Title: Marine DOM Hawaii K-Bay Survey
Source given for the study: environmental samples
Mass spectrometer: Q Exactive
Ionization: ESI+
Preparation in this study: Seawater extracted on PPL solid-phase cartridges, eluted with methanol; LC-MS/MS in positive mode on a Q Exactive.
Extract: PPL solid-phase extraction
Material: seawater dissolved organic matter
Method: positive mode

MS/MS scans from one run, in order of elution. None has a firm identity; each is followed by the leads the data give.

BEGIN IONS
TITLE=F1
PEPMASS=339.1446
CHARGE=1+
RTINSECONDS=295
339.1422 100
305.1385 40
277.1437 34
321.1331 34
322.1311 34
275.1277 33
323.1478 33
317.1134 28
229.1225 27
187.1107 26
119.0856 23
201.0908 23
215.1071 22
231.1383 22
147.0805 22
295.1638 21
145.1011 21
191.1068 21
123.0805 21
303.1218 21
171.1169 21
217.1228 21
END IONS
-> Likely formula C17H22O7 ([M+H]+, ion C17H23O7+).
Peak assignments: 339.1422: precursor | 321.1331: C17H21O6+ loss of H2O | 303.1218: C17H19O5+ loss of 2 H2O | 277.1437: C16H21O4+ loss of CH2O3 | 275.1277: C16H19O4+ loss of CH2O2 + H2O | 231.1383: C15H19O2+ | 229.1225: C15H17O2+ | 217.1228: C14H17O2+ | 215.1071: C14H15O2+ | 201.0908: C13H13O2+ | 191.1068: C12H15O2+ | 187.1107: C13H15O+ | 171.1169: C13H15+ | 147.0805: C10H11O+ | 145.1011: C11H13+ | 123.0805: C8H11O+ | 119.0856: C9H11+

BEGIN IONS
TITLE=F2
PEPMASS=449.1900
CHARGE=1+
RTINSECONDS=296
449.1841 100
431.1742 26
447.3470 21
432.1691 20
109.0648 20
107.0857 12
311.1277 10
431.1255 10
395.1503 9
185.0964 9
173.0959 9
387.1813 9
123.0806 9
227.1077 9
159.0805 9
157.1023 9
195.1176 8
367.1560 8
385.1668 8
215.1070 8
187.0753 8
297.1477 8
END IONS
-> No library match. No confident formula. Small ions: 157.1023 C12H13+, 107.0857 C8H11+.

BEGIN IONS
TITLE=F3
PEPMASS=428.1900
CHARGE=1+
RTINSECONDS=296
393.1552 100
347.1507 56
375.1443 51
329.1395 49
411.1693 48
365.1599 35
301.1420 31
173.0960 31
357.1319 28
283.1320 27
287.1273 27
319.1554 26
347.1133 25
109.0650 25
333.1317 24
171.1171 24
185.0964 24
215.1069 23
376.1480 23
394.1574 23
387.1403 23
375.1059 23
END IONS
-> Likely formula C20H26O9 ([M+NH4]+, ion C20H30NO9+).
Peak assignments: 393.1552: C20H25O8+ loss of H2O + NH3 | 375.1443: C20H23O7+ loss of 2 H2O + NH3 | 365.1599: C19H25O7+ loss of CH5NO2 | 357.1319: C20H21O6+ loss of H9NO3 | 347.1507: C19H23O6+ loss of CH7NO3 | 347.1133: C18H19O7+ loss of C2H11NO2 | 333.1317: C18H21O6+ loss of C2H9NO3 | 329.1395: C19H21O5+ loss of CH9NO4 | 319.1554: C18H23O5+ | 301.1420: C18H21O4+ | 287.1273: C17H19O4+ | 283.1320: C18H19O3+ | 215.1069: C14H15O2+ | 185.0964: C13H13O+ | 173.0960: C12H13O+ | 171.1171: C13H15+ | 109.0650: C7H9O+
